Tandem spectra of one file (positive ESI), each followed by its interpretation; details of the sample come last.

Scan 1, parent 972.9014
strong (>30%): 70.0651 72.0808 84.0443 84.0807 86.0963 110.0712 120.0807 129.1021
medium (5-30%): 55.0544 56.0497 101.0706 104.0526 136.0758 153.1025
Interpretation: Low-mass fragments fit 153.1025 C8H13N2O+, 110.0712 C5H8N3+, 101.0706 C4H9N2O+, 86.0963 C5H12N+, 84.0807 C5H10N+, 84.0443 C4H6NO+, 72.0808 C4H10N+, 70.0651 C4H8N+, 56.0497 C3H6N+, 55.0544 C4H7+. It comes off at 6.1 min.

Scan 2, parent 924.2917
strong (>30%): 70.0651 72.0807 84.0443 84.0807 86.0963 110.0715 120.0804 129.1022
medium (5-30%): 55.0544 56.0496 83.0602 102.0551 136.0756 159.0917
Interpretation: Low-mass fragments fit 159.0917 C10H11N2+, 102.0551 C4H8NO2+, 86.0963 C5H12N+, 84.0807 C5H10N+, 84.0443 C4H6NO+, 83.0602 C4H7N2+, 72.0807 C4H10N+, 70.0651 C4H8N+, 56.0496 C3H6N+, 55.0544 C4H7+. It comes off at 6.1 min.

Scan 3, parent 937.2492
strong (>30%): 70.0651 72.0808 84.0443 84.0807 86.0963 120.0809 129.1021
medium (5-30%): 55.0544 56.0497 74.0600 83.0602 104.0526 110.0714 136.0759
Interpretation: Low-mass fragments fit 86.0963 C5H12N+, 84.0807 C5H10N+, 84.0443 C4H6NO+, 83.0602 C4H7N2+, 74.0600 C3H8NO+, 72.0808 C4H10N+, 70.0651 C4H8N+, 56.0497 C3H6N+, 55.0544 C4H7+. It comes off at 6.1 min.

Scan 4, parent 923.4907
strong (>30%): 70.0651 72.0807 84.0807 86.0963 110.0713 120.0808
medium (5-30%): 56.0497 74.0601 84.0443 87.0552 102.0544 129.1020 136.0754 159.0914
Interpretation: Low-mass fragments fit 159.0914 C10H11N2+, 110.0713 C5H8N3+, 102.0544 C4H8NO2+, 87.0552 C3H7N2O+, 86.0963 C5H12N+, 84.0807 C5H10N+, 84.0443 C4H6NO+, 74.0601 C3H8NO+, 72.0807 C4H10N+, 70.0651 C4H8N+, 56.0497 C3H6N+. It comes off at 6.1 min.

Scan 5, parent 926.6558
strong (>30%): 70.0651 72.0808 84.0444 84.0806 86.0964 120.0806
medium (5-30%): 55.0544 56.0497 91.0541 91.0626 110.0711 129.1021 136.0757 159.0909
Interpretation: Low-mass fragments fit 159.0909 C10H11N2+, 110.0711 C5H8N3+, 91.0541 C7H7+, 86.0964 C5H12N+, 84.0806 C5H10N+, 84.0444 C4H6NO+, 72.0808 C4H10N+, 70.0651 C4H8N+, 56.0497 C3H6N+, 55.0544 C4H7+. It comes off at 6.1 min.

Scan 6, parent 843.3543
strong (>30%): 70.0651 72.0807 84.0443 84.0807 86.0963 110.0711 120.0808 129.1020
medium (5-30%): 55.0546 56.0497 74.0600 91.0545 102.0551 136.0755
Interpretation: Low-mass fragments fit 110.0711 C5H8N3+, 102.0551 C4H8NO2+, 91.0545 C7H7+, 86.0963 C5H12N+, 84.0807 C5H10N+, 84.0443 C4H6NO+, 74.0600 C3H8NO+, 72.0807 C4H10N+, 70.0651 C4H8N+, 56.0497 C3H6N+, 55.0546 C4H7+. It comes off at 6.1 min.

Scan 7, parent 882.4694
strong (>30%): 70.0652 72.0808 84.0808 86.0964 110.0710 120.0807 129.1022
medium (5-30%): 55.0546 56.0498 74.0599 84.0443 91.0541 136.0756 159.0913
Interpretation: Low-mass fragments fit 159.0913 C10H11N2+, 110.0710 C5H8N3+, 91.0541 C7H7+, 86.0964 C5H12N+, 84.0808 C5H10N+, 84.0443 C4H6NO+, 74.0599 C3H8NO+, 72.0808 C4H10N+, 70.0652 C4H8N+, 56.0498 C3H6N+, 55.0546 C4H7+. It comes off at 6.1 min.

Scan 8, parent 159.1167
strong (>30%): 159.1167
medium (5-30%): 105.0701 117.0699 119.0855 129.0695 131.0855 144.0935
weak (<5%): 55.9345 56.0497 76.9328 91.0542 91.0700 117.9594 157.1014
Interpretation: Mass differences fit C2H4 to 131.0855, C3H6 to 117.0699, C5H8 to 91.0542. Low-mass fragments fit 157.1014 C12H13+, 131.0855 C10H11+, 129.0695 C10H9+, 119.0855 C9H11+, 117.0699 C9H9+, 105.0701 C8H9+, 91.0542 C7H7+. It comes off at 6.2 min.

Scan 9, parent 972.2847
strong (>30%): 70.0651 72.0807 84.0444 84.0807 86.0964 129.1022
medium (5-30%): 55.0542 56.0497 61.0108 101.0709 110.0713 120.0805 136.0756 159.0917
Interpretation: Low-mass fragments fit 159.0917 C10H11N2+, 110.0713 C5H8N3+, 101.0709 C4H9N2O+, 86.0964 C5H12N+, 84.0807 C5H10N+, 84.0444 C4H6NO+, 72.0807 C4H10N+, 70.0651 C4H8N+, 56.0497 C3H6N+, 55.0542 C4H7+. It comes off at 6.2 min.

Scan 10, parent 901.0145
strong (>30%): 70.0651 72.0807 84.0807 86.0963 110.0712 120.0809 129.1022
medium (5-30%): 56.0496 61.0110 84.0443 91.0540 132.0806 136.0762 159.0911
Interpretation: Low-mass fragments fit 159.0911 C10H11N2+, 132.0806 C9H10N+, 110.0712 C5H8N3+, 91.0540 C7H7+, 86.0963 C5H12N+, 84.0807 C5H10N+, 84.0443 C4H6NO+, 72.0807 C4H10N+, 70.0651 C4H8N+, 56.0496 C3H6N+. It comes off at 6.2 min.

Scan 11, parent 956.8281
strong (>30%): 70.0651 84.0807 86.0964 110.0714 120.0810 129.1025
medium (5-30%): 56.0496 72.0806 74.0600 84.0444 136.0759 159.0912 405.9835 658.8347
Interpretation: Low-mass fragments fit 159.0912 C10H11N2+, 110.0714 C5H8N3+, 86.0964 C5H12N+, 84.0807 C5H10N+, 84.0444 C4H6NO+, 74.0600 C3H8NO+, 72.0806 C4H10N+, 70.0651 C4H8N+, 56.0496 C3H6N+. It comes off at 6.2 min.

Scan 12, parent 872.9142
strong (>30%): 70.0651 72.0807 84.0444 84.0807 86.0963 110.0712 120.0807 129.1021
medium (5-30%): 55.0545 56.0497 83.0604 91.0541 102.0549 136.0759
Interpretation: Low-mass fragments fit 110.0712 C5H8N3+, 102.0549 C4H8NO2+, 91.0541 C7H7+, 86.0963 C5H12N+, 84.0807 C5H10N+, 84.0444 C4H6NO+, 83.0604 C4H7N2+, 72.0807 C4H10N+, 70.0651 C4H8N+, 56.0497 C3H6N+, 55.0545 C4H7+. It comes off at 6.2 min.

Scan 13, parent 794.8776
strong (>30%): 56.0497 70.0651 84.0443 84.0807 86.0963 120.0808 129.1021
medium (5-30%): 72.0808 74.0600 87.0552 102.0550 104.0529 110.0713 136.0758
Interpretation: Low-mass fragments fit 110.0713 C5H8N3+, 102.0550 C4H8NO2+, 87.0552 C3H7N2O+, 86.0963 C5H12N+, 84.0807 C5H10N+, 84.0443 C4H6NO+, 74.0600 C3H8NO+, 72.0808 C4H10N+, 70.0651 C4H8N+, 56.0497 C3H6N+. It comes off at 6.2 min.

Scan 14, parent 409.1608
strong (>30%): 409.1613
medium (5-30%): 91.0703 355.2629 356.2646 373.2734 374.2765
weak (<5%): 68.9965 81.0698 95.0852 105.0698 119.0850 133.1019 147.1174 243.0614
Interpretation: Best ion formula, uncertain: C22H26NaO6+. It comes off at 6.2 min.

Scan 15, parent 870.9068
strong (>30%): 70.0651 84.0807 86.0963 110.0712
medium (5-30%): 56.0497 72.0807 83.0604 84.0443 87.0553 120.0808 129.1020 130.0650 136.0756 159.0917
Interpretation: Low-mass fragments fit 159.0917 C10H11N2+, 130.0650 C9H8N+, 110.0712 C5H8N3+, 87.0553 C3H7N2O+, 86.0963 C5H12N+, 84.0807 C5H10N+, 84.0443 C4H6NO+, 83.0604 C4H7N2+, 72.0807 C4H10N+, 70.0651 C4H8N+, 56.0497 C3H6N+. It comes off at 6.2 min.

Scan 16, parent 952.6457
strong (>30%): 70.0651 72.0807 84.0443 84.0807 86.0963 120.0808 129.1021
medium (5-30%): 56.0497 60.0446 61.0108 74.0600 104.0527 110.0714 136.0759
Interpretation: Likely formula C26H45NO4S ([2M+NH4]+, ion C52H94N3O8S2+). Another ion of the same compound would help confirm this. It comes off at 6.3 min.
Assigned peaks: 110.0714: C5H8N3+ | 104.0527: C4H10NS+ | 86.0963: C5H12N+ | 84.0807: C5H10N+ | 84.0443: C4H6NO+ | 74.0600: C3H8NO+ | 72.0807: C4H10N+ | 70.0651: C4H8N+ | 61.0108: C2H5S+ | 60.0446: C2H6NO+ | 56.0497: C3H6N+

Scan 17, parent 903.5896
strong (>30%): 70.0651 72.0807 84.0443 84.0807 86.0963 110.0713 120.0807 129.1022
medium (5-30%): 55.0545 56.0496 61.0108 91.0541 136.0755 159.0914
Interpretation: Low-mass fragments fit 159.0914 C10H11N2+, 110.0713 C5H8N3+, 91.0541 C7H7+, 86.0963 C5H12N+, 84.0807 C5H10N+, 84.0443 C4H6NO+, 72.0807 C4H10N+, 70.0651 C4H8N+, 56.0496 C3H6N+, 55.0545 C4H7+. It comes off at 6.3 min.

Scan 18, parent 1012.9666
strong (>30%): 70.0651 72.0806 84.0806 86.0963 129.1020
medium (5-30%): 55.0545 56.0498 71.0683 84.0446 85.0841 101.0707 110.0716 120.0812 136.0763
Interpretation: Low-mass fragments fit 101.0707 C4H9N2O+, 86.0963 C5H12N+, 84.0806 C5H10N+, 84.0446 C4H6NO+, 72.0806 C4H10N+, 70.0651 C4H8N+, 56.0498 C3H6N+, 55.0545 C4H7+. It comes off at 6.4 min.

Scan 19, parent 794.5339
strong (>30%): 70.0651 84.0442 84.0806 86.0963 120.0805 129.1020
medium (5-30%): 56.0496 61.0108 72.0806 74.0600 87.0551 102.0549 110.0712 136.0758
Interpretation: Low-mass fragments fit 110.0712 C5H8N3+, 102.0549 C4H8NO2+, 87.0551 C3H7N2O+, 86.0963 C5H12N+, 84.0806 C5H10N+, 84.0442 C4H6NO+, 74.0600 C3H8NO+, 72.0806 C4H10N+, 70.0651 C4H8N+, 56.0496 C3H6N+. It comes off at 6.4 min.

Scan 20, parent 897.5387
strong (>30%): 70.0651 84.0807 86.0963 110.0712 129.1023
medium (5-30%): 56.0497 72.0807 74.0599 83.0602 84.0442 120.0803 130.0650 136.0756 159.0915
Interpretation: Low-mass fragments fit 159.0915 C10H11N2+, 130.0650 C9H8N+, 110.0712 C5H8N3+, 86.0963 C5H12N+, 84.0807 C5H10N+, 84.0442 C4H6NO+, 83.0602 C4H7N2+, 74.0599 C3H8NO+, 72.0807 C4H10N+, 70.0651 C4H8N+, 56.0497 C3H6N+. It comes off at 6.5 min.

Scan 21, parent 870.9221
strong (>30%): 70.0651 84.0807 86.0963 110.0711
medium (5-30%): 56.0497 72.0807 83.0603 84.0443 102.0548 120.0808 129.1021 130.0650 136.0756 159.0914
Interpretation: Low-mass fragments fit 159.0914 C10H11N2+, 130.0650 C9H8N+, 110.0711 C5H8N3+, 102.0548 C4H8NO2+, 86.0963 C5H12N+, 84.0807 C5H10N+, 84.0443 C4H6NO+, 83.0603 C4H7N2+, 72.0807 C4H10N+, 70.0651 C4H8N+, 56.0497 C3H6N+. It comes off at 6.5 min.

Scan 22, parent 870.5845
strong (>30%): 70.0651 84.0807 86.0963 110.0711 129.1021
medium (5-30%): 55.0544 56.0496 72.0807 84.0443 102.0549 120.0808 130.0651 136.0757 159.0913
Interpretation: Low-mass fragments fit 159.0913 C10H11N2+, 130.0651 C9H8N+, 110.0711 C5H8N3+, 102.0549 C4H8NO2+, 86.0963 C5H12N+, 84.0807 C5H10N+, 84.0443 C4H6NO+, 72.0807 C4H10N+, 70.0651 C4H8N+, 56.0496 C3H6N+, 55.0544 C4H7+. It comes off at 6.6 min.

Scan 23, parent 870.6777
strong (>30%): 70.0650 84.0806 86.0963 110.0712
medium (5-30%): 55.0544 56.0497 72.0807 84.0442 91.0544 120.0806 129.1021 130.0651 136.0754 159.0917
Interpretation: Low-mass fragments fit 159.0917 C10H11N2+, 130.0651 C9H8N+, 110.0712 C5H8N3+, 91.0544 C7H7+, 86.0963 C5H12N+, 84.0806 C5H10N+, 84.0442 C4H6NO+, 72.0807 C4H10N+, 70.0650 C4H8N+, 56.0497 C3H6N+, 55.0544 C4H7+. It comes off at 6.7 min.

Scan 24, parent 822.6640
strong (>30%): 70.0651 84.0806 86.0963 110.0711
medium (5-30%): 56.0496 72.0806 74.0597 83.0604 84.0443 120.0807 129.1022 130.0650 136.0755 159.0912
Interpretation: Low-mass fragments fit 159.0912 C10H11N2+, 130.0650 C9H8N+, 110.0711 C5H8N3+, 86.0963 C5H12N+, 84.0806 C5H10N+, 84.0443 C4H6NO+, 83.0604 C4H7N2+, 74.0597 C3H8NO+, 72.0806 C4H10N+, 70.0651 C4H8N+, 56.0496 C3H6N+. It comes off at 6.7 min.

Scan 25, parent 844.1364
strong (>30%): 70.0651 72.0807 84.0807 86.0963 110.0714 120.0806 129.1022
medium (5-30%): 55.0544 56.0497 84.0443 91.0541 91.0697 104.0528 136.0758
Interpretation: Low-mass fragments fit 91.0541 C7H7+, 86.0963 C5H12N+, 84.0807 C5H10N+, 84.0443 C4H6NO+, 72.0807 C4H10N+, 70.0651 C4H8N+, 56.0497 C3H6N+, 55.0544 C4H7+. It comes off at 6.7 min.

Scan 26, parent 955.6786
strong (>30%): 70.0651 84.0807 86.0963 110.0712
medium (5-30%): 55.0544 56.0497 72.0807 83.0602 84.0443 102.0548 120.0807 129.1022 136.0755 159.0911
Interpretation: Low-mass fragments fit 159.0911 C10H11N2+, 110.0712 C5H8N3+, 102.0548 C4H8NO2+, 86.0963 C5H12N+, 84.0807 C5H10N+, 84.0443 C4H6NO+, 83.0602 C4H7N2+, 72.0807 C4H10N+, 70.0651 C4H8N+, 56.0497 C3H6N+, 55.0544 C4H7+. It comes off at 6.7 min.

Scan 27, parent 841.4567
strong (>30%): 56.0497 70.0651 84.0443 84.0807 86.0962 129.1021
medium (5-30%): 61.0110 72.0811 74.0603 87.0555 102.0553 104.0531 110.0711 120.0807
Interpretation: Low-mass fragments fit 110.0711 C5H8N3+, 102.0553 C4H8NO2+, 87.0555 C3H7N2O+, 86.0962 C5H12N+, 84.0807 C5H10N+, 84.0443 C4H6NO+, 74.0603 C3H8NO+, 72.0811 C4H10N+, 70.0651 C4H8N+, 56.0497 C3H6N+. It comes off at 6.9 min.

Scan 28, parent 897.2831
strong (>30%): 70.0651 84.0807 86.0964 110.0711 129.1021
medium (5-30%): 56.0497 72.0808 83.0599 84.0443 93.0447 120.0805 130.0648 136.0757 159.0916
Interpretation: Low-mass fragments fit 159.0916 C10H11N2+, 130.0648 C9H8N+, 110.0711 C5H8N3+, 93.0447 C5H5N2+, 86.0964 C5H12N+, 84.0807 C5H10N+, 84.0443 C4H6NO+, 83.0599 C4H7N2+, 72.0808 C4H10N+, 70.0651 C4H8N+, 56.0497 C3H6N+. It comes off at 7.0 min.

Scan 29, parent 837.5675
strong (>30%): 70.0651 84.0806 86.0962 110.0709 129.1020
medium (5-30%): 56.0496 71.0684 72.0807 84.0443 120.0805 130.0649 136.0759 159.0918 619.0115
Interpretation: Low-mass fragments fit 159.0918 C10H11N2+, 130.0649 C9H8N+, 110.0709 C5H8N3+, 86.0962 C5H12N+, 84.0806 C5H10N+, 84.0443 C4H6NO+, 72.0807 C4H10N+, 70.0651 C4H8N+, 56.0496 C3H6N+. It comes off at 7.1 min.

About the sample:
Sample origin: Mus musculus
Instrument: Q Exactive
Sample metadata: extract: 70% methanol; material: liver
Study: BAAT knockout mouse metabolome
Tags: Mouse, bile acid, BAAT
